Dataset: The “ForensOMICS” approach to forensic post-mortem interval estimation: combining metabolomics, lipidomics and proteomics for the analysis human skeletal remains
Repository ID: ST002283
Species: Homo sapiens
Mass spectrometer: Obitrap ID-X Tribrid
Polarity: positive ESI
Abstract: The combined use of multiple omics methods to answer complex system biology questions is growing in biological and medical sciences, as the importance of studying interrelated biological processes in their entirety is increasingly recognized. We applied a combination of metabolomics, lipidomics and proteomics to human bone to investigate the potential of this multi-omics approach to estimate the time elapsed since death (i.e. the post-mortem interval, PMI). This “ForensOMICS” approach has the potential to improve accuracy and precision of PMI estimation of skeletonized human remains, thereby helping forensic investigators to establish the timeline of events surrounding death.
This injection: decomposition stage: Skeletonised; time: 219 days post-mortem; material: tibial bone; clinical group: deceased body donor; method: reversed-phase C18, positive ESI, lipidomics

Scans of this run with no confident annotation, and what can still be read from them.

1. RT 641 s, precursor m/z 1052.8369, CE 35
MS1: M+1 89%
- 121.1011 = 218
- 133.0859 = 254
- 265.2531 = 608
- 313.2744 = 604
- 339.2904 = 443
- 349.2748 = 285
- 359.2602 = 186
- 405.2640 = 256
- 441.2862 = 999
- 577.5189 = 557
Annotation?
Low-mass fragments fit 121.1011 C9H13+. No confident formula. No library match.

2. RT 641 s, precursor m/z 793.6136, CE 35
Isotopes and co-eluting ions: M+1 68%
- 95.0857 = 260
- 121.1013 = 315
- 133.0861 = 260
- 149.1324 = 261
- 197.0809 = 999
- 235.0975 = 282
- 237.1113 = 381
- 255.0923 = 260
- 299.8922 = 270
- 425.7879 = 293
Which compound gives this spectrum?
Low-mass fragments fit 149.1324 C11H17+, 121.1013 C9H13+, 95.0857 C7H11+. No confident formula. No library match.

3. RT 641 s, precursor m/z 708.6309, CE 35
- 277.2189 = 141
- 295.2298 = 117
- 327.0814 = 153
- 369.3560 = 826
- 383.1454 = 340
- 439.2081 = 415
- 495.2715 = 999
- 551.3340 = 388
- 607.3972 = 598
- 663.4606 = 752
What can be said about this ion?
Ion C47H82NO3+, likely [M+NH4]+ of C47H78O3; structure open. Some main peaks are unassigned, so the spectrum may be mixed. The spectrum may be mixed.

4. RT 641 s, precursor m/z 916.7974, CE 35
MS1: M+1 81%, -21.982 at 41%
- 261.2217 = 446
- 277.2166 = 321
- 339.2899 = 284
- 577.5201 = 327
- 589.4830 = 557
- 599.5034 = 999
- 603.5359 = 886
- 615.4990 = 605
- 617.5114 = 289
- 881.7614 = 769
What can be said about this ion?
Ion formula probably C57H106NO7+.
Fragment ions: 881.7614: C57H101O6+ (loss of H2O + NH3); 615.4990: C39H67O5+; 603.5359: C39H71O4+; 599.5034: C39H67O4+; 589.4830: C37H65O5+; 577.5201: C37H69O4+; 339.2899: C21H39O3+; 277.2166: C18H29O2+; 261.2217: C18H29O+

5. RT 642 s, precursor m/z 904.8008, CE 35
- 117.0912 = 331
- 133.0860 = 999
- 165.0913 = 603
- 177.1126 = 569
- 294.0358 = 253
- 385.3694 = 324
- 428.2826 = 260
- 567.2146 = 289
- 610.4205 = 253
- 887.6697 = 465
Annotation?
Ion formula probably C56H106NO7+.
Fragment ions: 385.3694: C24H49O3+; 165.0913: C10H13O2+; 117.0912: C6H13O2+

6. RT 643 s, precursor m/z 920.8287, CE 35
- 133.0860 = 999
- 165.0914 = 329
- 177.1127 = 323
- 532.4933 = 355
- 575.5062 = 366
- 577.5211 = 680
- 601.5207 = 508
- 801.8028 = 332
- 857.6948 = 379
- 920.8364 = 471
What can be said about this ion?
Low-mass fragments fit 165.0914 C10H13O2+. No confident formula. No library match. The spectrum may be mixed.

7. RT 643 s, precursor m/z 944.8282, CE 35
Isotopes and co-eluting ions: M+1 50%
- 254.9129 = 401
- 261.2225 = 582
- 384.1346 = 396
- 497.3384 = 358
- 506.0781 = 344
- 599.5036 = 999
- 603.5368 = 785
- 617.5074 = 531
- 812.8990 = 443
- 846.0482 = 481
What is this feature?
Ion formula probably C59H110NO7+. A better scan would help confirm this.

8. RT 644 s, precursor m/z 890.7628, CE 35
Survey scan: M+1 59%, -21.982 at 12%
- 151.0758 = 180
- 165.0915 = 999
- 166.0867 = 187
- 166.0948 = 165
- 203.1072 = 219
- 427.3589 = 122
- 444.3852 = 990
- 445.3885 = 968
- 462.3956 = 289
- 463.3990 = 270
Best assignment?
Ion formula probably C58H100NO5+. This ion alone may not settle the call. Estimated probability 0.73.
Fragment ions: 462.3956: C29H52NO3+; 445.3885: C26H53O5+; 444.3852: C29H50NO2+; 427.3589: C29H47O2+; 203.1072: C13H15O2+; 166.0867: C9H12NO2+; 165.0915: C10H13O2+; 151.0758: C9H11O2+

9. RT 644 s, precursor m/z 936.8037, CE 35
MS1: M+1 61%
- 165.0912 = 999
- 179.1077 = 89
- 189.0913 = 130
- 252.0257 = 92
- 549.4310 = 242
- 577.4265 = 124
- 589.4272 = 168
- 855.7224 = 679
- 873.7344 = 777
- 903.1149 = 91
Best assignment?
Ion formula probably C60H106NO6+. Estimated probability 0.79.
Fragment ions: 873.7344: C58H97O5+ (loss of C2H9NO); 855.7224: C58H95O4+ (loss of C2H11NO2); 549.4310: C37H57O3+; 189.0913: C12H13O2+; 179.1077: C11H15O2+; 165.0912: C10H13O2+

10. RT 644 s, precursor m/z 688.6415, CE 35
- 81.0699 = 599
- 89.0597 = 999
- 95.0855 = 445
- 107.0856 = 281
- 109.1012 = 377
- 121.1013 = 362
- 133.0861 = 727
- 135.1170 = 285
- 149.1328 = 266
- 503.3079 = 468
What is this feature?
Low-mass fragments fit 149.1328 C11H17+, 135.1170 C10H15+, 121.1013 C9H13+, 109.1012 C8H13+, 107.0856 C8H11+, 95.0855 C7H11+, 89.0597 C4H9O2+, 81.0699 C6H9+. No confident formula. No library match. The spectrum may be mixed.

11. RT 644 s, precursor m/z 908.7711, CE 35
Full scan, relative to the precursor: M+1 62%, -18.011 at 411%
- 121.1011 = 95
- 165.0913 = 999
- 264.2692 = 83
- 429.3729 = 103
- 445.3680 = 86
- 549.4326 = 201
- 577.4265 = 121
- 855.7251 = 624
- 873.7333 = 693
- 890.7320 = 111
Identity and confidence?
Ion C58H102NO6+, likely [M+NH4]+ of C58H98O6; structure open. Estimated probability 0.75.
Fragment ions: 873.7333: C58H97O5+ (loss of H2O + NH3); 855.7251: C58H95O4+ (loss of 2 H2O + NH3); 549.4326: C37H57O3+; 445.3680: C29H49O3+; 429.3729: C29H49O2+; 264.2692: C18H34N+; 165.0913: C10H13O2+; 121.1011: C9H13+

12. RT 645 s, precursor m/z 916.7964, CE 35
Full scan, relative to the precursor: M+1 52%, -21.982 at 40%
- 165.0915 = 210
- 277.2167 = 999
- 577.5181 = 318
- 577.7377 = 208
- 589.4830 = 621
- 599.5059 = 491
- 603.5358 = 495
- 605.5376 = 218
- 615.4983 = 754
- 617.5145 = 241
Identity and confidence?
Ion formula probably C57H106NO7+.
Fragment ions: 617.5145: C39H69O5+; 615.4983: C39H67O5+; 605.5376: C35H73O7+; 603.5358: C39H71O4+; 599.5059: C39H67O4+; 589.4830: C37H65O5+; 577.5181: C37H69O4+; 277.2167: C18H29O2+; 165.0915: C10H13O2+

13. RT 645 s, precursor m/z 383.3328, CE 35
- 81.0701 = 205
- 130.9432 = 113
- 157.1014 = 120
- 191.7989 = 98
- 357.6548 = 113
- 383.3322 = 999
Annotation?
Ion C27H43O+, likely [M+H]+ of C27H42O; structure open. Likely class: Steroids and steroid derivatives. A better scan would help confirm this. Estimated probability 0.75.
Ranked candidates: 3,5-cholestadien-7-one, CC(C)CCCC(C)C1CCC2C3C(=O)C=C4C=CCCC4(C)C3CCC12C as [M+H]+ (0.46); CC(C)CCCC(C)C1CCC2C3=CC=C4CC(=O)CCC4(C)C3CCC21C as [M+H]+ (0.11); 7-Oxocholesterol, CC(C)CCCC(C)C1CCC2C3C(=O)C=C4CC(O)CCC4(C)C3CCC12C as [M+H-H2O]+ (0.04); CC(C)CCCC(C)C1CCC2C3C(C=O)=C4C=CCCC4(C)C3CCC12C as [M+H]+ (0.04); not listed (0.35)
Fragment ions: 383.3322: precursor; 157.1014: C12H13+; 81.0701: C6H9+

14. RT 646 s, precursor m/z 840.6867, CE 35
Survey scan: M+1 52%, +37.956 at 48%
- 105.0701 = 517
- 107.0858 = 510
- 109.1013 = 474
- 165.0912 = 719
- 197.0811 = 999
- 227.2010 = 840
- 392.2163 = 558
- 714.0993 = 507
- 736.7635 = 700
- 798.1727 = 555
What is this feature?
Low-mass fragments fit 109.1013 C8H13+, 107.0858 C8H11+, 105.0701 C8H9+. No confident formula. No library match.

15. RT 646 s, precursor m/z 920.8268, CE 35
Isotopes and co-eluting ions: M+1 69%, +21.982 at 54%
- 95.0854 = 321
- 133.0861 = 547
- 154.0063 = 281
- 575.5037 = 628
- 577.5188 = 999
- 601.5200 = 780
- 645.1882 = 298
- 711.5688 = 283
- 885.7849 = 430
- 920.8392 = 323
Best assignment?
Low-mass fragments fit 95.0854 C7H11+. No confident formula. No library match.

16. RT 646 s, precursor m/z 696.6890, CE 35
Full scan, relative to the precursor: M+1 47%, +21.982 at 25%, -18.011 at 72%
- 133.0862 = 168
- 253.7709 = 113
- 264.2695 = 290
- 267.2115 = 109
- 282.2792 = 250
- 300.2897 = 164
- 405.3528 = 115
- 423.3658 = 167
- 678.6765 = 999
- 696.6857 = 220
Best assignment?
Ion C44H90NO4+, likely [M+H]+ of C44H89NO4; structure open. Estimated probability 0.77.
Fragment ions: 696.6857: precursor; 678.6765: C44H88NO3+ (loss of H2O); 300.2897: C18H38NO2+; 282.2792: C18H36NO+; 264.2695: C18H34N+

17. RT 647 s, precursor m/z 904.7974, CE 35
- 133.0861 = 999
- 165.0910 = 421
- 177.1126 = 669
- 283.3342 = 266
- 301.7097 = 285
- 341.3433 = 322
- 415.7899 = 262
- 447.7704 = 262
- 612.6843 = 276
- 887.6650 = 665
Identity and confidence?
Ion formula probably C56H106NO7+. A better scan would help confirm this.

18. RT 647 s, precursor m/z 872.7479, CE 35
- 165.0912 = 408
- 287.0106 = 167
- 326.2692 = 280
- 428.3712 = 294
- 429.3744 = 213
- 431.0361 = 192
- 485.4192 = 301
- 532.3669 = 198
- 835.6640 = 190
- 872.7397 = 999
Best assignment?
Ion formula probably C55H99O7+. What was isolated is the M+1 isotope of that ion.

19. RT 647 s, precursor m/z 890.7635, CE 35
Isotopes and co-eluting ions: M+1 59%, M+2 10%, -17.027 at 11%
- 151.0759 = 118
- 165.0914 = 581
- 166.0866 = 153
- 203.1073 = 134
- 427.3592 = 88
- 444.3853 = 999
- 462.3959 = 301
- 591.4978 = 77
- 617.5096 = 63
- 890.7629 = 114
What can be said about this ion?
Ion formula probably C55H102NO7+. What was isolated is the M+2 isotope of that ion. Estimated probability 0.74.

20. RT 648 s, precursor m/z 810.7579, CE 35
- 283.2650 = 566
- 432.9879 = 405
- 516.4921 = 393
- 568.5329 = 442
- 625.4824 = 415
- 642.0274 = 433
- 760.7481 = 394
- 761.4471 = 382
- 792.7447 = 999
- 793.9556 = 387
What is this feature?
Ion formula probably C50H100NO6+.

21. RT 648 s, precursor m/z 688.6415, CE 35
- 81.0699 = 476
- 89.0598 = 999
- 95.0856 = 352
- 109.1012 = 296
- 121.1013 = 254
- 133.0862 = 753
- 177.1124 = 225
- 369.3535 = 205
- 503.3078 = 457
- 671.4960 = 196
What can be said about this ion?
Low-mass fragments fit 121.1013 C9H13+, 109.1012 C8H13+, 95.0856 C7H11+, 89.0598 C4H9O2+, 81.0699 C6H9+. No confident formula. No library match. The spectrum may be mixed.

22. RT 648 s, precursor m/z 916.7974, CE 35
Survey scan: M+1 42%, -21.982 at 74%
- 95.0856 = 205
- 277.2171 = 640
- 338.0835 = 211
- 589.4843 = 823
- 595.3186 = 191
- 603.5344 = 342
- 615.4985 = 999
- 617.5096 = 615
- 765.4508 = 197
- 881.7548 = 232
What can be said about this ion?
Ion formula probably C57H106NO7+.
Fragment ions: 615.4985: C39H67O5+; 603.5344: C39H71O4+; 589.4843: C37H65O5+; 277.2171: C18H29O2+; 95.0856: C7H11+

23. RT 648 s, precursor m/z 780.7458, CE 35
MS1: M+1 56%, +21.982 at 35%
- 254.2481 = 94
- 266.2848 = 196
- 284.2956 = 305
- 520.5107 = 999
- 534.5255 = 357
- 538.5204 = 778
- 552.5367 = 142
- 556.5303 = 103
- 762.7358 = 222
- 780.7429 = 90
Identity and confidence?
[M+H]+ of C49H97NO5; a weak lead is CCCCCCCCCCCCCCCC(O)C(CO)NC(=O)CC(CCCCCCCCCCCCC)OC(=O)CCCCCCCCCCCCCC or something close to it. Likely class: Fatty Acyls. Estimated probability 0.52.
Ranked candidates for C49H97NO5 [M+H]+: CCCCCCCCCCCCCCCC(O)C(CO)NC(=O)CC(CCCCCCCCCCCCC)OC(=O)CCCCCCCCCCCCCC (0.39); CCCCCCCCCCCCCCCC(O)C(CO)NC(=O)CCCCCCCCCCCCCCCOC(=O)CCCCCCCCCCCCCC (0.05); not listed (0.56)
Fragment ions: 780.7429: precursor; 762.7358: C49H96NO4+ (loss of H2O); 556.5303: C34H70NO4+; 552.5367: C35H70NO3+; 538.5204: C34H68NO3+; 534.5255: C35H68NO2+; 520.5107: C34H66NO2+; 284.2956: C18H38NO+; 266.2848: C18H36N+; 254.2481: C16H32NO+

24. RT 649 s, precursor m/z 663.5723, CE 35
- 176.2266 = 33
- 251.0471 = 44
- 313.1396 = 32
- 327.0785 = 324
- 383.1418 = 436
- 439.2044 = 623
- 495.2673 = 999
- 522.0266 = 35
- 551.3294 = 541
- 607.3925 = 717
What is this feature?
Ion formula C45H75O3+; adduct and structure open. A better scan would help confirm this. Some main peaks are unassigned, so the spectrum may be mixed.

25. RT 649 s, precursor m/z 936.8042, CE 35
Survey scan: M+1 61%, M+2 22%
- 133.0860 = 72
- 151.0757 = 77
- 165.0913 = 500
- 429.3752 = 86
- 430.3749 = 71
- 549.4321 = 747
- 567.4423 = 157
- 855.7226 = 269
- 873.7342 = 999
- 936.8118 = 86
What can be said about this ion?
Ion formula probably C60H106NO6+. Estimated probability 0.79.
Fragment ions: 936.8118: precursor; 873.7342: C58H97O5+ (loss of C2H9NO); 855.7226: C58H95O4+ (loss of C2H11NO2); 567.4423: C37H59O4+; 549.4321: C37H57O3+; 165.0913: C10H13O2+; 151.0757: C9H11O2+

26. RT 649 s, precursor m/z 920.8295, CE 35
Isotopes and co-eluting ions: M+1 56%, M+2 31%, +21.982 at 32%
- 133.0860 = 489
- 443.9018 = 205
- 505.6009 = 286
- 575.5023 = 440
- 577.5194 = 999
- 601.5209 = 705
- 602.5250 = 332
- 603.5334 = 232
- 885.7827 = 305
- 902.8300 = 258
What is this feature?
No confident formula. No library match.

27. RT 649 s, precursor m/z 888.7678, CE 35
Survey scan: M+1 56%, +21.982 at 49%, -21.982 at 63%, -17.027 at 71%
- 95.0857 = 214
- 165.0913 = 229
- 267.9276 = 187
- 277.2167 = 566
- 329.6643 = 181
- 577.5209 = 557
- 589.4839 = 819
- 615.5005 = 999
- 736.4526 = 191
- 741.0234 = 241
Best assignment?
Ion formula probably C55H102NO7+.
Fragment ions: 615.5005: C39H67O5+; 589.4839: C37H65O5+; 577.5209: C37H69O4+; 277.2167: C18H29O2+; 165.0913: C10H13O2+; 95.0857: C7H11+

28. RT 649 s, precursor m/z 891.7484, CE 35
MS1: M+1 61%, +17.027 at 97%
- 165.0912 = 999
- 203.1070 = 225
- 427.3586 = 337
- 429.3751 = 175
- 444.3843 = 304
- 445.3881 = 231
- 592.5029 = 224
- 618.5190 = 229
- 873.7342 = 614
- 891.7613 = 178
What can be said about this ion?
Low-mass fragments fit 165.0912 C10H13O2+. No confident formula. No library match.

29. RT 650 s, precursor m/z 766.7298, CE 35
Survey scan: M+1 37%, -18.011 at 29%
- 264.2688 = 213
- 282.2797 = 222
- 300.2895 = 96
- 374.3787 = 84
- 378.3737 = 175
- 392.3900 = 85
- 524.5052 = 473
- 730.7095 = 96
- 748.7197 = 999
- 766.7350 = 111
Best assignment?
Ion C48H96NO5+, likely [M+H]+ of C48H95NO5; structure open. Likely class: Sphingolipids. Estimated probability 0.96.
Ranked candidates for C48H95NO5 [M+H]+: CCCCCCCCCCCCCCC(=O)OCCCCCCCCCCCCCCCCCC(=O)NC(CO)C(O)CCCCCCCCCCCC (0.13); CCCCCCCCCCCCCCC(=O)OCCCCCCCCCCCCCCCC(=O)NC(CO)C(O)CCCCCCCCCCCCCC (0.05); CCCCCCCCCCCCCCC(=O)OCCCCCCCCCCCCCCCCC(=O)NC(CO)C(O)CCCCCCCCCCCCC (0.04); not listed (0.78)
Fragment ions: 766.7350: precursor; 748.7197: C48H94NO4+ (loss of H2O); 730.7095: C48H92NO3+ (loss of 2 H2O); 524.5052: C33H66NO3+; 392.3900: C26H50NO+; 378.3737: C25H48NO+; 374.3787: C26H48N+; 300.2895: C18H38NO2+; 282.2797: C18H36NO+; 264.2688: C18H34N+

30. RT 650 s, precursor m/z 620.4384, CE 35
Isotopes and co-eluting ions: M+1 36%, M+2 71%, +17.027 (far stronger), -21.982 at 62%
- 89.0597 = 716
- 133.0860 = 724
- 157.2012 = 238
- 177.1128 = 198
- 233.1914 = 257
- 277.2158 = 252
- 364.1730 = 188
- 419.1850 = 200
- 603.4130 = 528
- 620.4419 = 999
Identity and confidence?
Low-mass fragments fit 89.0597 C4H9O2+. No confident formula. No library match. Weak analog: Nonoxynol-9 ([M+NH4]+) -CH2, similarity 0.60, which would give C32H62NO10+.

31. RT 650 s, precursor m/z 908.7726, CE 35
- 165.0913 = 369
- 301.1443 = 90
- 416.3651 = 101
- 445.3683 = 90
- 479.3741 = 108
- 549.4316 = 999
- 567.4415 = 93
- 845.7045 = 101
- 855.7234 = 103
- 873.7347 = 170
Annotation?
Ion formula probably C58H102NO6+. Estimated probability 0.84. The spectrum may be mixed.
Fragment ions: 873.7347: C58H97O5+ (loss of H2O + NH3); 855.7234: C58H95O4+ (loss of 2 H2O + NH3); 845.7045: C56H93O5+ (loss of C2H9NO); 567.4415: C37H59O4+; 549.4316: C37H57O3+; 479.3741: C29H51O5+; 445.3683: C29H49O3+; 416.3651: C28H48O2+•; 301.1443: C18H21O4+; 165.0913: C10H13O2+

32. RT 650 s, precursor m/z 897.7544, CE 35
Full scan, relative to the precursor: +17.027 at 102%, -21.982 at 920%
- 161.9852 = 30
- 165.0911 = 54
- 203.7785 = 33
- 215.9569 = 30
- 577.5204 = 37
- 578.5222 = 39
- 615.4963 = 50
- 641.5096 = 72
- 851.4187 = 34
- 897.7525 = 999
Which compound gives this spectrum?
Ion formula C55H102NaO7+; adduct and structure open. A better scan would help confirm this.

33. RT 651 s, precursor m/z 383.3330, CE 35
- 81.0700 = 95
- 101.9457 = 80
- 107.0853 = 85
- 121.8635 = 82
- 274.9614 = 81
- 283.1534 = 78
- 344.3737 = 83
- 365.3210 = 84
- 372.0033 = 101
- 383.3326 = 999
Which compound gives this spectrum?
Ion formula C27H43O+; adduct and structure open. A better scan would help confirm this.

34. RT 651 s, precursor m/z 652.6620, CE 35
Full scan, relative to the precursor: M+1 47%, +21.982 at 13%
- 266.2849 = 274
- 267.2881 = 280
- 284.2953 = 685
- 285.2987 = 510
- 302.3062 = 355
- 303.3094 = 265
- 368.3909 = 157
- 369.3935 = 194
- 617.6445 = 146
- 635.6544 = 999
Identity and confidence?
Ion formula C42H86NO3+; adduct and structure open.
